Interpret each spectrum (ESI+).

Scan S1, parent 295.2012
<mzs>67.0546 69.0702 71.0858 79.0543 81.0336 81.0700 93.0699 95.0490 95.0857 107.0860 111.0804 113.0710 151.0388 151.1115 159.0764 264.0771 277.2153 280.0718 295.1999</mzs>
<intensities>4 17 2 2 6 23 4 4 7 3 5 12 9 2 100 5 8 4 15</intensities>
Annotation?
Candidate ion formulas, none certain: C16H27N2O3+ (score 0.55, explains 87%). The first would be C16H26N2O3 as [M+H]+. If C16H27N2O3+: peaks explained: 159.0764 C6H11N2O3+, 151.0388 C8H7O3+, 113.0710 C5H9N2O+, 111.0804 C7H11O+, 95.0857 C7H11+, 81.0700 C6H9+, 81.0336 C5H5O+, 69.0702 C5H9+, 67.0546 C5H7+. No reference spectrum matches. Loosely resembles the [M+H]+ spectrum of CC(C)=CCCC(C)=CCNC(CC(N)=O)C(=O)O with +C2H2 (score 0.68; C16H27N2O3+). tR 239 s.

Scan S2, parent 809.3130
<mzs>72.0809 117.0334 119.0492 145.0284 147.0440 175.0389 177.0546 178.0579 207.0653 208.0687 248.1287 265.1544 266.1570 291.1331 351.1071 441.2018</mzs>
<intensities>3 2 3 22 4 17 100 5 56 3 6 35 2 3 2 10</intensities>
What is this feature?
Tentative composition C41H49N2O15+. tR 239 s.
Fragment ions: 441.2018 = C24H29N2O6+; 265.1544 = C14H21N2O3+; 248.1287 = C14H18NO3+; 207.0653 = C11H11O4+; 177.0546 = C10H9O3+; 175.0389 = C10H7O3+; 147.0440 = C9H7O2+; 145.0284 = C9H5O2+

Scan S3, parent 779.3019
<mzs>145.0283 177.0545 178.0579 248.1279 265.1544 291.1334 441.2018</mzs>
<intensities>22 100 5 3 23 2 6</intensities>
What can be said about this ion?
Likely formula C40H46N2O14 ([M+H]+, ion C40H47N2O14+). Likely class: Cinnamic acids and derivatives. tR 240 s.
Fragment ions: 441.2018 = C24H29N2O6+; 265.1544 = C14H21N2O3+; 177.0545 = C10H9O3+; 145.0283 = C9H5O2+

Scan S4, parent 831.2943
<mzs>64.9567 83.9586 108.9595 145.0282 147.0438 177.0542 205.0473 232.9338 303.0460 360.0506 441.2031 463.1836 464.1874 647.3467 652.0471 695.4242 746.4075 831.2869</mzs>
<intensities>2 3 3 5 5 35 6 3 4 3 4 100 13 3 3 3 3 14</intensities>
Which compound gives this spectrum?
Tentative composition C41H48N2NaO15+. Another ion of the same compound would help confirm this. tR 240 s.
Fragment ions: 831.2869 = precursor; 463.1836 = C24H28N2NaO6+; 205.0473 = C9H10NaO4+; 177.0542 = C10H9O3+; 147.0438 = C9H7O2+; 145.0282 = C9H5O2+

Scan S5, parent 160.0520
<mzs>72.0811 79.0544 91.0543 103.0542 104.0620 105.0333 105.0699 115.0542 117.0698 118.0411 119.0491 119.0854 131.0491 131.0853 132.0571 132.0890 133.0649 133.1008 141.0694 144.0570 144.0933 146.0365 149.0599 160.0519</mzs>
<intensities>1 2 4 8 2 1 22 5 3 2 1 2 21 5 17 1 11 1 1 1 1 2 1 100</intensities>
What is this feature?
Precursor loses CO to 132.0571. Fragments with one fitting formula: 115.0542 C9H7+, 103.0542 C8H7+, 91.0543 C7H7+, 79.0544 C6H7+, 72.0811 C4H10N+. Possible markers: 91.0543 (benzyl or tropylium). Formula: undetermined. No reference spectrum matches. tR 241 s.

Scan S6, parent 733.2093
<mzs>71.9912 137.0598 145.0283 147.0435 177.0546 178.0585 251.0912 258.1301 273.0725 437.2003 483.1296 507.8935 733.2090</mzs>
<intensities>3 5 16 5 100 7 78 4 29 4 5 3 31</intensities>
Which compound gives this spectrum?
Candidate ion formulas, none certain: C33H37N2O17+ (score 0.11, explains 88%). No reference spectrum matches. tR 241 s.

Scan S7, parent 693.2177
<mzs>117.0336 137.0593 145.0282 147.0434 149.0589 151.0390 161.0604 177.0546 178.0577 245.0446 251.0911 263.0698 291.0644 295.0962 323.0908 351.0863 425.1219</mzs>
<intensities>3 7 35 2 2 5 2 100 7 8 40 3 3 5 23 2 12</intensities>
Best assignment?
Tentative composition C36H37O14+. tR 242 s.
Fragment ions: 425.1219 = C23H21O8+; 323.0908 = C19H15O5+; 295.0962 = C18H15O4+; 251.0911 = C13H15O5+; 245.0446 = C13H9O5+; 177.0546 = C10H9O3+; 151.0390 = C8H7O3+; 145.0282 = C9H5O2+; 137.0593 = C8H9O2+

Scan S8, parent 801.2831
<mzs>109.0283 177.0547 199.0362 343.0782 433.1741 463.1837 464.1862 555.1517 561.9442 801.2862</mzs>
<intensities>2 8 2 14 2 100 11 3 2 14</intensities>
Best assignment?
Likely formula C40H46N2O14 ([M+Na]+, ion C40H46N2NaO14+). Another ion of the same compound would help confirm this. tR 242 s.
Fragment ions: 801.2862 = precursor; 463.1837 = C24H28N2NaO6+; 177.0547 = C10H9O3+

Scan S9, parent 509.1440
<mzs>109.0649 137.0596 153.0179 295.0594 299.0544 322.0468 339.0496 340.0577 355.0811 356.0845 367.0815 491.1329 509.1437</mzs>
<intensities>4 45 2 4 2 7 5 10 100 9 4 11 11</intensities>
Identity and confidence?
Likely formula C27H24O10 ([M+H]+, ion C27H25O10+). tR 242 s.
Candidates for C27H24O10 [M+H]+, with the chance of each: COc1cc(C2c3c(cc(OC)c(O)c3OC)-c3oc4cc(O)cc(O)c4c(=O)c3C2CO)ccc1O: 0.15; something else: 0.85
Fragment ions: 509.1437 = precursor; 491.1329 = C27H23O9+ (loss of H2O); 367.0815 = C20H15O7+ (loss of C7H10O3); 355.0811 = C19H15O7+ (loss of C8H10O3); 340.0577 = C18H12O7+•; 339.0496 = C18H11O7+ (loss of C9H14O3); 137.0596 = C8H9O2+

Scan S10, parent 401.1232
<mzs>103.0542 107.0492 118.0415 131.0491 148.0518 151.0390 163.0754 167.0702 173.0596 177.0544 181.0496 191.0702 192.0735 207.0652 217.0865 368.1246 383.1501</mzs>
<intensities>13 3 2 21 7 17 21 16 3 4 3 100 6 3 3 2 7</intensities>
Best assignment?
Likely formula C21H20O8 ([M+H]+, ion C21H21O8+). tR 243 s.
Fragment ions: 191.0702 = C11H11O3+; 167.0702 = C9H11O3+; 163.0754 = C10H11O2+; 151.0390 = C8H7O3+; 131.0491 = C9H7O+; 103.0542 = C8H7+

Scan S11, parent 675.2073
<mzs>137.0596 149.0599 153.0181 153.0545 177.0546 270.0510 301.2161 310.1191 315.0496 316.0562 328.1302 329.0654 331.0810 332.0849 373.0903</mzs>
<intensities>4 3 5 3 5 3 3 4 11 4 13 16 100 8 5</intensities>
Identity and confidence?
Tentative composition C36H35O13+. tR 243 s.
Fragment ions: 331.0810 = C17H15O7+; 329.0654 = C17H13O7+; 328.1302 = C19H20O5+•; 315.0496 = C16H11O7+; 177.0546 = C10H9O3+; 153.0181 = C7H5O4+

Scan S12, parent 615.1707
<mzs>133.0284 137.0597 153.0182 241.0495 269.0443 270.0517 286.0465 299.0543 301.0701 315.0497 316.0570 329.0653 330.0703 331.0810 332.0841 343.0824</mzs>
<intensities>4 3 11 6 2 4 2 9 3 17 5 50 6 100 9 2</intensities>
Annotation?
Tentative composition C30H31O14+. tR 244 s.
Fragment ions: 331.0810 = C17H15O7+; 329.0653 = C17H13O7+; 315.0497 = C16H11O7+; 299.0543 = C16H11O6+; 241.0495 = C14H9O4+; 153.0182 = C7H5O4+; 133.0284 = C8H5O2+

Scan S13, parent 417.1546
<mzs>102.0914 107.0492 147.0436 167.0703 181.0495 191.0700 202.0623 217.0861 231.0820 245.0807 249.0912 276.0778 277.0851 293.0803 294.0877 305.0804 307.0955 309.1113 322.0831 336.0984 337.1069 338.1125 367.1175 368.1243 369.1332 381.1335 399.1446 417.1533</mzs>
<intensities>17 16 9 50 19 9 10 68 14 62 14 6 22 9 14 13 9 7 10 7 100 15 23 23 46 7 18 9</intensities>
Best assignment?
Tentative composition C22H25O8+. tR 245 s.
Fragment ions: 417.1533 = precursor; 399.1446 = C22H23O7+ (loss of H2O); 381.1335 = C22H21O6+ (loss of 2 H2O); 369.1332 = C21H21O6+ (loss of CH4O2); 368.1243 = C21H20O6+•; 367.1175 = C21H19O6+ (loss of CH6O2); 337.1069 = C20H17O5+ (loss of C2H8O3); 322.0831 = C19H14O5+•; 309.1113 = C19H17O4+ (loss of C3H8O4); 307.0955 = C19H15O4+ (loss of C3H10O4); 305.0804 = C19H13O4+ (loss of C3H12O4); 294.0877 = C18H14O4+•; 249.0912 = C17H13O2+ (loss of C5H12O6); 245.0807 = C14H13O4+ (loss of C8H12O4); 217.0861 = C13H13O3+; 191.0700 = C11H11O3+; 181.0495 = C9H9O4+; 167.0703 = C9H11O3+; 147.0436 = C9H7O2+; 107.0492 = C7H7O+

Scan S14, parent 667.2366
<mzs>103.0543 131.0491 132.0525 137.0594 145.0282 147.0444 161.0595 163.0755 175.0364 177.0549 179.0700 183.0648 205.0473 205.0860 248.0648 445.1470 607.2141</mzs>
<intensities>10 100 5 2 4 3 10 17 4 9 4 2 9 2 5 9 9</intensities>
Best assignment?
Tentative composition C33H40NaO13+. A better scan would help confirm this. tR 245 s.
Candidates for C33H40O13 [M+Na]+, with the chance of each: COc1cc(C(O)C(CO)Oc2c(OC)cc(C3OCC4C(c5cc(OC)c(O)c(OC)c5)OCC34)cc2OC)cc(OC)c1O: 0.15; COc1cc(C2OCC3C(c4cc(OC)c(OC(CO)C(O)c5ccc(OC)c(O)c5OC)c(OC)c4)OCC23)cc(OC)c1O: 0.08; something else: 0.77
Fragment ions: 607.2141 = C31H36NaO11+ (loss of C2H4O2); 445.1470 = C21H26NaO9+; 205.0473 = C9H10NaO4+; 177.0549 = C10H9O3+; 175.0364 = C8H8NaO3+; 163.0755 = C10H11O2+; 161.0595 = C10H9O2+; 145.0282 = C9H5O2+; 131.0491 = C9H7O+; 103.0543 = C8H7+

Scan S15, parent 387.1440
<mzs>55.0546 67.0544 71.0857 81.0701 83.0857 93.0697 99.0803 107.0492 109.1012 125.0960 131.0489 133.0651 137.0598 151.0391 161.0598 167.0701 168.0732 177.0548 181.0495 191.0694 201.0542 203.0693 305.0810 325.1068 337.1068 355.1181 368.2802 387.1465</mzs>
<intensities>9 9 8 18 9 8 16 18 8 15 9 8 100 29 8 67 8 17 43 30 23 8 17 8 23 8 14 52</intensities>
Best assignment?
Candidate ion formulas, none certain: C21H23O7+ (score 0.80, explains 87%). If C21H23O7+: fragments: 355.1181 C20H19O6+, 337.1068 C20H17O5+, 325.1068 C19H17O5+, 305.0810 C19H13O4+, 203.0693 C12H11O3+, 201.0542 C12H9O3+, 191.0694 C11H11O3+, 181.0495 C9H9O4+, 177.0548 C10H9O3+, 167.0701 C9H11O3+, 161.0598 C10H9O2+, 151.0391 C8H7O3+, 137.0598 C8H9O2+, 133.0651 C9H9O+, 131.0489 C9H7O+, 125.0960 C8H13O+, 109.1012 C8H13+, 107.0492 C7H7O+, 99.0803 C6H11O+, 93.0697 C7H9+, 83.0857 C6H11+, 81.0701 C6H9+, 71.0857 C5H11+, 67.0544 C5H7+, 55.0546 C4H7+. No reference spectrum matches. tR 248 s.

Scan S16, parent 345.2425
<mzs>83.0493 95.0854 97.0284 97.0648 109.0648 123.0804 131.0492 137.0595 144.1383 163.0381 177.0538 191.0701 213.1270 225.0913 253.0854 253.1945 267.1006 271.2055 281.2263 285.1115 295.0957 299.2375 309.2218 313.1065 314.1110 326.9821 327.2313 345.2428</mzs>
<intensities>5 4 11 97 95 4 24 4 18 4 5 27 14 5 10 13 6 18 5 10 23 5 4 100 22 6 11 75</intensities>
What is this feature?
Likely formula C22H32O3 ([M+H]+, ion C22H33O3+). tR 250 s.
Candidates for C22H32O3 [M+H]+, with the chance of each: 3-oxo-23,24-bisnor-4-cholenoate, CC(C(=O)O)C1CCC2C3CCC4=CC(=O)CCC4(C)C3CCC12C: 0.28; Testosterone propionate, CCC(=O)OC1CCC2C3CC=C4CC(=O)CCC4(C)C3CCC12C: 0.10; CC(O)(C=O)C1CCC2C3CCC4=CC(=O)CCC4(C)C3CCC21C: 0.05; something else: 0.57
Fragment ions: 345.2428 = precursor; 327.2313 = C22H31O2+ (loss of H2O); 299.2375 = C21H31O+ (loss of CH2O2); 281.2263 = C21H29+ (loss of CH2O2 + H2O); 271.2055 = C19H27O+ (loss of C3H6O2); 253.1945 = C19H25+ (loss of C3H8O3); 213.1270 = C15H17O+ (loss of C7H16O2); 191.0701 = C11H11O3+ (loss of C11H22); 177.0538 = C10H9O3+ (loss of C12H24); 163.0381 = C9H7O3+ (loss of C13H26); 137.0595 = C8H9O2+; 131.0492 = C9H7O+; 123.0804 = C8H11O+; 109.0648 = C7H9O+; 97.0648 = C6H9O+; 97.0284 = C5H5O2+; 83.0493 = C5H7O+

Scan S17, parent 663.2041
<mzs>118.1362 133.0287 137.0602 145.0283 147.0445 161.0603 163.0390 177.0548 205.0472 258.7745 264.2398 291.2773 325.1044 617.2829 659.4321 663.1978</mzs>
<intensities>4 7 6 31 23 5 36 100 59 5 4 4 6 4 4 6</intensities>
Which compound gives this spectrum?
Tentative composition C33H36NaO13+. Another ion of the same compound would help confirm this. tR 252 s.
Fragment ions: 663.1978 = precursor; 325.1044 = C17H18NaO5+; 205.0472 = C9H10NaO4+; 177.0548 = C10H9O3+; 163.0390 = C9H7O3+; 161.0603 = C10H9O2+; 147.0445 = C9H7O2+; 145.0283 = C9H5O2+; 137.0602 = C8H9O2+; 133.0287 = C8H5O2+

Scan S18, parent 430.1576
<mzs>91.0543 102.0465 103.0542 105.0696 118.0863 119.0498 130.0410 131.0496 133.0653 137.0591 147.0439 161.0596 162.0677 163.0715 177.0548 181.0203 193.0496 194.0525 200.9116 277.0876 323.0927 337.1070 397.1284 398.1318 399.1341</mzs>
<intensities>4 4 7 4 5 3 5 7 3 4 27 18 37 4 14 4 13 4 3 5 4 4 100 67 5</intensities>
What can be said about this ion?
Precursor loses CH4O to 398.1318. Fragments with one fitting formula: 118.0863 C5H12NO2+, 103.0542 C8H7+. Formula: undetermined. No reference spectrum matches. tR 252 s.

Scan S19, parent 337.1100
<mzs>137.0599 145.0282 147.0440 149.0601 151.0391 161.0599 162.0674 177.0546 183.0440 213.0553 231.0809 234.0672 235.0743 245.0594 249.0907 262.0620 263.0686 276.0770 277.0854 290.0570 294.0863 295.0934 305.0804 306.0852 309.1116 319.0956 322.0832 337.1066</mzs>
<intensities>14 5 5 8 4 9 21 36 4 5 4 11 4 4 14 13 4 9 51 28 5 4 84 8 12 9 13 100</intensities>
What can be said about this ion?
Probably not a sample metabolite as such: calcium adduct ion, CaC17H19N3O2+. tR 254 s.

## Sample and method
Source given for the study: C57BL/6N
MS platform: Q Exactive
Method: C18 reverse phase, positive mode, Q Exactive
Time: pre sleep deprivation
Extract: methanol-water (1:1)
Latitude and longitude as deposited: 42.06 N, 87.67 W
Material: rodent bedding
Study: ONR Primary - Stool
Accession: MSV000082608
